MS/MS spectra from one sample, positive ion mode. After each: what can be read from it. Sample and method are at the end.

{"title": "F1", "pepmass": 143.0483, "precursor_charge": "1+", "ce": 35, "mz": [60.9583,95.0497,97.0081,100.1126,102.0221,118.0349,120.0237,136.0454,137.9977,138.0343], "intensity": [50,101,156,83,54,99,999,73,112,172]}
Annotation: By mass alone: 95.0497 C6H7O+. No confident formula. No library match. Elutes at 22.7 min.

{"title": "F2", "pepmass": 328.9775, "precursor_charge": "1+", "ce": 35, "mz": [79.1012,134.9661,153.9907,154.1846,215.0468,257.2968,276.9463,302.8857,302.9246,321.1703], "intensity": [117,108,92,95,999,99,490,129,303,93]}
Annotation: Reads as inorganic or metal-containing ion. This scan alone may not settle the call. (p = 0.78). Elutes at 22.7 min.

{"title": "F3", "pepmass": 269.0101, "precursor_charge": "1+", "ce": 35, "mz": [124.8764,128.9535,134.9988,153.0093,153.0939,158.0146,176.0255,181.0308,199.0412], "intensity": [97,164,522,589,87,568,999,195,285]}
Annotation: Reads as metal adduct ion. (p = 0.51). Elutes at 22.7 min.

{"title": "F4", "pepmass": 136.1120, "precursor_charge": "1+", "ce": 35, "mz": [54.0527,121.0889,136.1121], "intensity": [6,24,999], "ion": ["","C8H11N+•","C9H14N+ (precursor)"]}
Annotation: The ion is C9H14N+. This scan alone may not settle the call. (p = 0.98). Elutes at 22.8 min.

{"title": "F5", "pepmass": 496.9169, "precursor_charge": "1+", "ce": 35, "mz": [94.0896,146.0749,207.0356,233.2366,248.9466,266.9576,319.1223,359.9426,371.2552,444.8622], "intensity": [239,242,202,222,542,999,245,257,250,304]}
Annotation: Reads as inorganic or metal-containing ion. This scan alone may not settle the call. (p = 0.78). Elutes at 22.8 min.

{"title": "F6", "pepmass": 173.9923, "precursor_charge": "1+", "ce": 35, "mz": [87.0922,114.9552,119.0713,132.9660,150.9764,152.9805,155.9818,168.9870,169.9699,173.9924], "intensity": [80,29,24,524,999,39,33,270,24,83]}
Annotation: Reads as inorganic or metal-containing ion. (p = 0.80). Elutes at 22.8 min.

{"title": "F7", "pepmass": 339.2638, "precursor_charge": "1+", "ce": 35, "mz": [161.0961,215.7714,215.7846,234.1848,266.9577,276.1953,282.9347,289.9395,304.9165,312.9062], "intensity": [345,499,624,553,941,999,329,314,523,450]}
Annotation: Tentative composition C19H35N2O3+. Much of the strong signal is not assigned to this ion. Elutes at 22.8 min.

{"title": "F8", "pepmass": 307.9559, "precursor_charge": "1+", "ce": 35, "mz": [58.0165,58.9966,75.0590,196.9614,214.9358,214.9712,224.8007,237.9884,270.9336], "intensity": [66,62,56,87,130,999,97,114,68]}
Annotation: Reads as inorganic or metal-containing ion. (p = 0.80). Elutes at 22.8 min.

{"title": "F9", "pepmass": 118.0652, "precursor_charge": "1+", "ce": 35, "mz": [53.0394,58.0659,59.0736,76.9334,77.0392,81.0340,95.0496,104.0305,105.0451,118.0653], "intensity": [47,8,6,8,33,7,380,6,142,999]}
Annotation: Tentative composition C8H8N+. Elutes at 22.8 min.

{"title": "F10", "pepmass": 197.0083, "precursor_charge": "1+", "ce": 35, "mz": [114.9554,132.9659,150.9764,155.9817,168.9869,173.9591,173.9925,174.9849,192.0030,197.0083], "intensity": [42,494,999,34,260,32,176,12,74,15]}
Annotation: Reads as inorganic or metal-containing ion. (p = 0.80). Elutes at 22.8 min.

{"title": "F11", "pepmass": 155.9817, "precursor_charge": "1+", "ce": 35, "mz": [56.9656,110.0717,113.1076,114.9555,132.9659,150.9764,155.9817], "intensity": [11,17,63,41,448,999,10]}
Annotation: Reads as inorganic or metal-containing ion. (p = 0.80). Elutes at 22.8 min.

{"title": "F12", "pepmass": 194.0844, "precursor_charge": "1+", "ce": 35, "mz": [58.0659,71.0736,72.0814,123.0112,135.0441,141.0215,147.0801,149.0596,171.0614,194.0845], "intensity": [101,56,658,245,403,41,24,24,34,999], "ion": ["C3H8N+","","C4H10N+","C3H7O3S+ loss of C4H9N","","","","","","C7H16NO3S+ (precursor)"]}
Annotation: Tentative composition C7H16NO3S+. (p = 0.77). Elutes at 22.9 min.

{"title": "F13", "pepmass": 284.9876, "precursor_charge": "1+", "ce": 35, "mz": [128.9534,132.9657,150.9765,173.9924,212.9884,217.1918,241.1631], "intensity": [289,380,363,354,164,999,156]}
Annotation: Reads as inorganic or metal-containing ion. This scan alone may not settle the call. (p = 0.78). Elutes at 22.9 min.

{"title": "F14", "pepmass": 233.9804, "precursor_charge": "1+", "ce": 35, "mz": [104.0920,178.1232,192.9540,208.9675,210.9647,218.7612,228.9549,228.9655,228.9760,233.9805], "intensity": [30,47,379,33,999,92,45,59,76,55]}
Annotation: Reads as inorganic or metal-containing ion. (p = 0.80). Elutes at 22.9 min.

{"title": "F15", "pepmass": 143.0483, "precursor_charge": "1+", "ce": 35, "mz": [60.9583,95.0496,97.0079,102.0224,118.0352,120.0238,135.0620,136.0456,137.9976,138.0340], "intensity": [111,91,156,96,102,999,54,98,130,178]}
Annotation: Precursor loses C2H6O to 97.0079. By mass alone: 95.0496 C6H7O+. No confident formula. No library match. Elutes at 22.9 min.

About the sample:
MS platform: Q Exactive
Study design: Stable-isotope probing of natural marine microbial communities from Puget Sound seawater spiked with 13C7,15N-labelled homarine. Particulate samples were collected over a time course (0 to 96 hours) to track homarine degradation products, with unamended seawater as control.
Sample: latitude and longitude as deposited: 48.15 N, 123.01 W; treatment: 13C7,15N-labelled homarine; setting: Puget Sound seawater, 8 m depth, summer; material: marine particulate matter on filter; method: HILIC positive mode DDA; dose: 90 nM; time: 24 hours
Project: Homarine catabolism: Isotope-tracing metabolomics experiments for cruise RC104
